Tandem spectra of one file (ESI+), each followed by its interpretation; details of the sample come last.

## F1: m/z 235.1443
strong (>30%): 235.1439 [C13H19N2O2+ (precursor)] 147.0439 [C9H7O2+ (loss of C4H12N2)]
medium (5-30%): 218.1172 [C13H16NO2+ (loss of NH3)] 216.1229 207.1124 [C11H15N2O2+ (loss of C2H4)] 198.1121 190.1335 120.0806 [C8H10N+] 95.0602 [C5H7N2+] 90.0548 [C3H8NO2+] 89.1071 [C4H13N2+] 72.0810 [C4H10N+]
weak (<5%): 175.0870 162.0913 [C10H12NO+ (loss of C3H7NO)] 148.0470 138.0912 119.0488 [C8H7O+] 109.0646
-> Tentatively Coumaroyl putrescin, NCCCCNC(=O)C=Cc1ccc(O)cc1 or a related isomer (C13H18N2O2, [M+H]+). Likely class: Cinnamic acids and derivatives. Estimated probability 0.51. Eluted at 68 s.
Possible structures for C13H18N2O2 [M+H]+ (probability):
  Coumaroyl putrescin, NCCCCNC(=O)C=Cc1ccc(O)cc1: 0.14
  something else: 0.86

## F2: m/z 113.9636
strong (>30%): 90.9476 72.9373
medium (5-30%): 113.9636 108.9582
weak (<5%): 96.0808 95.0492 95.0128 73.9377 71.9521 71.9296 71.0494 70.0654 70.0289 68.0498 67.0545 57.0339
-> Reads as iron adduct ion (FeC2H4NO+). Estimated probability 0.97. Eluted at 68 s.

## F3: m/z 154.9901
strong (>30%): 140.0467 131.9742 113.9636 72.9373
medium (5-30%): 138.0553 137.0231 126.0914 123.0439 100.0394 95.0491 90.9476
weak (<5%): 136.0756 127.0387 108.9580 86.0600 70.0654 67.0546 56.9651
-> Reads as inorganic or metal-containing ion. A better scan would help confirm this. Estimated probability 0.78. Eluted at 68 s.

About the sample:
Source given for the study: C57BL/6N
MS platform: Q Exactive
This injection: extract: methanol-water (1:1); method: C18 reverse phase, positive mode, Q Exactive; material: control food; time: post stress; latitude and longitude as deposited: 42.06 N, 87.67 W
Title: ONR Primary - Stool
MassIVE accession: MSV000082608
